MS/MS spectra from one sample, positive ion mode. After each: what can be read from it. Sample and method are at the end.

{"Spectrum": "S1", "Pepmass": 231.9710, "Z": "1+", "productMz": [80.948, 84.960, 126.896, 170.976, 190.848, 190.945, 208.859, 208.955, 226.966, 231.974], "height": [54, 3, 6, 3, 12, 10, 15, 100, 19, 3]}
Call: Reads as inorganic or metal-containing ion. Elutes at 36 s.

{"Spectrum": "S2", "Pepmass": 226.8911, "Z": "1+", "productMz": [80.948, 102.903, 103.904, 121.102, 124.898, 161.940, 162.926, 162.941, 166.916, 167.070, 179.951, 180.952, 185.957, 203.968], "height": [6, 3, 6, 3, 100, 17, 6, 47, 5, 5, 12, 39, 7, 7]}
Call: Reads as inorganic or metal-containing ion. Elutes at 36 s.

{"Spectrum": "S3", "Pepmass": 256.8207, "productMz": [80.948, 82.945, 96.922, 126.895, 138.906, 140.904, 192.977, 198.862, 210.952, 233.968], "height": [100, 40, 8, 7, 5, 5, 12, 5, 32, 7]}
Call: Reads as inorganic or metal-containing ion. Elutes at 37 s.

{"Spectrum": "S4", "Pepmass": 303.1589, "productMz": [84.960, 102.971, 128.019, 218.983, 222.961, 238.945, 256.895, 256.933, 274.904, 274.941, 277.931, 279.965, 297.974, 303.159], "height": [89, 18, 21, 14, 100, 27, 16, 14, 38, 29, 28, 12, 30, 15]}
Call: Ion formula probably C18H23O4+. Much of the strong signal is not assigned to this ion. Elutes at 33 s.

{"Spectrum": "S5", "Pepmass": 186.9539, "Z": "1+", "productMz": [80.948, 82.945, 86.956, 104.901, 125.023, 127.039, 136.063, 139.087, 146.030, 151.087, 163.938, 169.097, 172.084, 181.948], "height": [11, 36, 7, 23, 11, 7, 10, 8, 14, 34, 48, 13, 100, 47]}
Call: Reads as inorganic or metal-containing ion. A better scan would help confirm this. Elutes at 37 s.

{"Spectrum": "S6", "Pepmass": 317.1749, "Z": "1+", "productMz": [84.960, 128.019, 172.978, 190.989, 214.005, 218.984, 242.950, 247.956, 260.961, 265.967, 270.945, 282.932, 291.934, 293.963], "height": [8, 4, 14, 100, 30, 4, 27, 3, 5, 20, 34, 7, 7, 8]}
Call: The ion is C19H25O4+. A better scan would help confirm this. Much of the strong signal is not assigned to this ion. Elutes at 32 s.

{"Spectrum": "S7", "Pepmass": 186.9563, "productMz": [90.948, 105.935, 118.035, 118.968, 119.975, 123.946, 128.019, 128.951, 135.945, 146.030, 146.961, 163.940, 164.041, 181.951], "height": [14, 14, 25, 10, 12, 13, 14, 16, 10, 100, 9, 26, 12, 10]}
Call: Reads as inorganic or metal-containing ion. Elutes at 32 s.

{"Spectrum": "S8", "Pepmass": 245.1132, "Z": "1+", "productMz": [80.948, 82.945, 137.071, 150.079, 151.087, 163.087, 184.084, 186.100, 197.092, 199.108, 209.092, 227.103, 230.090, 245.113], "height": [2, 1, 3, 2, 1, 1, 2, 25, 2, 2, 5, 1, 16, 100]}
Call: Likely Palythine, COC1=C(NCC(=O)O)CC(O)(CO)CC1=N (C10H16N2O5, [M+H]+). Class: Carboxylic acids and derivatives. Elutes at 37 s.
Peak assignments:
- 137.071 = C7H9N2O+
- 151.087 = C8H11N2O+
- 197.092 = C9H13N2O3+
- 199.108 = C9H15N2O3+
- 209.092 = C10H13N2O3+
- 227.103 = C10H15N2O4+
- 230.090 = C9H14N2O5+•
- 245.113 = precursor
Chance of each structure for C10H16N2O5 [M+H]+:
- 0.79 Palythine, COC1=C(NCC(=O)O)CC(O)(CO)CC1=N
- 0.21 not listed

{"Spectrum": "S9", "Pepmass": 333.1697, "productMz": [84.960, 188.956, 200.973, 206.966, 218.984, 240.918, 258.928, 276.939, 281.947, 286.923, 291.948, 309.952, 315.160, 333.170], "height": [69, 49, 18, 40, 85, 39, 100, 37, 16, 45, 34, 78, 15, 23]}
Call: The ion is C19H25O5+. A better scan would help confirm this. Much of the strong signal is not assigned to this ion. Elutes at 32 s.

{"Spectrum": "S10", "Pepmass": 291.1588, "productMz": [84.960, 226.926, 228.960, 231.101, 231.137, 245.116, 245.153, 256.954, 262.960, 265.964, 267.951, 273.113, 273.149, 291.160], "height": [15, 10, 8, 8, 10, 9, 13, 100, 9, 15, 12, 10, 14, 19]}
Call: The ion is C17H23O4+. Much of the strong signal is not assigned to this ion. Elutes at 31 s.

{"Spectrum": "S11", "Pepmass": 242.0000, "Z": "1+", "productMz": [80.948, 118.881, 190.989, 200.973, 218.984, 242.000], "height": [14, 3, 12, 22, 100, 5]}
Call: Reads as inorganic or metal-containing ion. Elutes at 34 s.

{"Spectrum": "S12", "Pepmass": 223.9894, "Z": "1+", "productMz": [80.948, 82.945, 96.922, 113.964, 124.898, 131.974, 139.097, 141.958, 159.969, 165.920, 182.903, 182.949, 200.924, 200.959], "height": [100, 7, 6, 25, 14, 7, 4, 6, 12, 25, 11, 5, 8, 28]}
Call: Reads as inorganic or metal-containing ion. Elutes at 35 s.

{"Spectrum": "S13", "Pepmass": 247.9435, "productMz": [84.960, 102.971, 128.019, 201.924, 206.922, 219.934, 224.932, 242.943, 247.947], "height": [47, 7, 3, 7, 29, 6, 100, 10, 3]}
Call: Reads as inorganic or metal-containing ion. Elutes at 34 s.

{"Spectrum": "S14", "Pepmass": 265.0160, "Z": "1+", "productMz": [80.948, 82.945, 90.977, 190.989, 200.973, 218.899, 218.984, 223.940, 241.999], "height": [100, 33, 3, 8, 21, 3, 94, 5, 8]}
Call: Reads as inorganic or metal-containing ion. Elutes at 34 s.

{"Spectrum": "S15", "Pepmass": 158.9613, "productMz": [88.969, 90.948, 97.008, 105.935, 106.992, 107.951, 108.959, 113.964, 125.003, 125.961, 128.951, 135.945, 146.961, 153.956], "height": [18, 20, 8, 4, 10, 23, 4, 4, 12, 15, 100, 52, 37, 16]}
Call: Reads as inorganic or metal-containing ion. Elutes at 30 s.

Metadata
Source given for the study: environmental samples
MS platform: Q Exactive
Preparation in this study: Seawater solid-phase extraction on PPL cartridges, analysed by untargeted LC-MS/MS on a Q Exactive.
Material: coastal sea water DOM
Extract: PPL solid-phase extraction
Study: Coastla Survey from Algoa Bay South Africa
